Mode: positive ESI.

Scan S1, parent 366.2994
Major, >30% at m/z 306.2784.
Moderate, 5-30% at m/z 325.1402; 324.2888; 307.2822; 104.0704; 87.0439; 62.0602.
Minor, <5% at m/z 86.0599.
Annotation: C22H40NO3+; most likely C22H39NO3 as [M+H]+. No structure assigned. Observed at 7.8 min.
Peaks: 62.0602 = C2H8NO+; 87.0439 = C4H7O2+; 104.0704 = C4H10NO2+; 306.2784 = C20H36NO+ (C2H4O2 lost); 324.2888 = C20H38NO2+ (C2H2O lost)
Candidates for C22H39NO3 [M+H]+, with the chance of each: CCCCCC=CCC=CCCCCCCCC(=O)NCCOC(C)=O (in silico) 0.22; not listed 0.78

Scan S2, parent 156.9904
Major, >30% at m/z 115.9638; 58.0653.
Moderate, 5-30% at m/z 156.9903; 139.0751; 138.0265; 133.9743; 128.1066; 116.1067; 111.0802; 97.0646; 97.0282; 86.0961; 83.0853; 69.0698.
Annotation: Unknown. Observed at 7.8 min.

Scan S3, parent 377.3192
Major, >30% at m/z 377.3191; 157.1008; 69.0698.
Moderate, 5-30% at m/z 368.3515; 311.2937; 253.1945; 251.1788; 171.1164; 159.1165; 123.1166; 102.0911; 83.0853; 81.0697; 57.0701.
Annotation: C28H41+; most likely C28H44O2 as [M+H-2H2O]+. No structure assigned. Observed at 7.9 min.
Peaks: 57.0701 = C4H9+; 69.0698 = C5H9+; 81.0697 = C6H9+; 83.0853 = C6H11+; 123.1166 = C9H15+; 157.1008 = C12H13+; 159.1165 = C12H15+; 171.1164 = C13H15+; 251.1788 = C19H23+; 253.1945 = C19H25+; 377.3191 = C28H41+ (precursor)
Candidates for C28H44O2 [M+H-2H2O]+, with the chance of each: 5,6-Epoxyergosterol, CC(C)C(C)C=CC(C)C1CCC2C3=CC4OC45CC(O)CCC5(C)C3CCC21C 0.10; CC(C)C(C)C=CC(C)C1CCC2C3=CCC4(O)CC(O)CCC4(C)C3=CCC21C (in silico) 0.04; CC(C)C(C)C=CC(C)C1CCC2C3=CC(O)C4=CC(O)CCC4(C)C3CCC21C (in silico) 0.04; not listed 0.82

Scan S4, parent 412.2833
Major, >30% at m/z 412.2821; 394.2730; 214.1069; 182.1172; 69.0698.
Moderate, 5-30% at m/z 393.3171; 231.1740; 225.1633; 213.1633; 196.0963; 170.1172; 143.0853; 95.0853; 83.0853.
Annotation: Ion formula C26H38NO3+; adduct and structure open. Observed at 7.9 min.
Peaks: 69.0698 = C5H9+; 83.0853 = C6H11+; 95.0853 = C7H11+; 143.0853 = C11H11+; 170.1172 = C9H16NO2+; 182.1172 = C10H16NO2+; 196.0963 = C10H14NO3+; 213.1633 = C16H21+; 225.1633 = C17H21+; 231.1740 = C16H23O+; 394.2730 = C26H36NO2+ (H2O lost); 412.2821 = C26H38NO3+ (precursor)

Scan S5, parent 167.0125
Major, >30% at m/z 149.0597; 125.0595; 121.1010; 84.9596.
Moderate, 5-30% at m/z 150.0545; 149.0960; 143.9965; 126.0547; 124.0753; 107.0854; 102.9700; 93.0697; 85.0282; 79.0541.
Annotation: Unknown. Observed at 7.9 min.

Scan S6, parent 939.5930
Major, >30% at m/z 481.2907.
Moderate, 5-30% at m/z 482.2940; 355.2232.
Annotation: Tentatively Chaxine B, CC(C)C(C)C=CC(C)C1CCC2C(=CC(=O)OC3(C)CCC(O)CC3=O)C(=O)CCC21C or a related isomer (C28H42O5, [2M+Na]+). Another ion of the same compound would help confirm this. Observed at 7.9 min.
Peaks: 355.2232 = C21H32NaO3+; 481.2907 = C28H42NaO5+

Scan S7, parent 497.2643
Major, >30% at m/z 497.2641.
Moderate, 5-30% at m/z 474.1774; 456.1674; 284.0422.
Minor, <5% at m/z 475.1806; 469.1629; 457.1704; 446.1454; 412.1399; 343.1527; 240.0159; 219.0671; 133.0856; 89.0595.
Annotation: Ion formula probably C28H42KO5+. Another ion of the same compound would help confirm this. Observed at 8.0 min.

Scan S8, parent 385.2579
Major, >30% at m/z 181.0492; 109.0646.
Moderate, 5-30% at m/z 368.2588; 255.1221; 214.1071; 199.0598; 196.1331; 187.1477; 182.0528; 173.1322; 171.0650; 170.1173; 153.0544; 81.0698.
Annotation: Ion formula probably C21H37O6+. Observed at 8.0 min.
Peaks: 81.0698 = C6H9+; 109.0646 = C7H9O+; 153.0544 = C8H9O3+; 171.0650 = C8H11O4+; 173.1322 = C13H17+; 181.0492 = C9H9O4+; 187.1477 = C14H19+; 199.0598 = C9H11O5+; 255.1221 = C13H19O5+

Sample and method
Organism or sample type: Alternaria
Mass spectrometer: Q Exactive
Study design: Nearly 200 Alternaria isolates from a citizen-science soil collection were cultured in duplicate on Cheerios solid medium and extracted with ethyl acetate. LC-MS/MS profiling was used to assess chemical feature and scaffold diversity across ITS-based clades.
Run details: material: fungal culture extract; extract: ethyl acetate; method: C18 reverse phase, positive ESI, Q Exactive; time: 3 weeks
Title: Chemical and Genetic Fungal Diversity
Tags: LCMS, ALTERNARIA
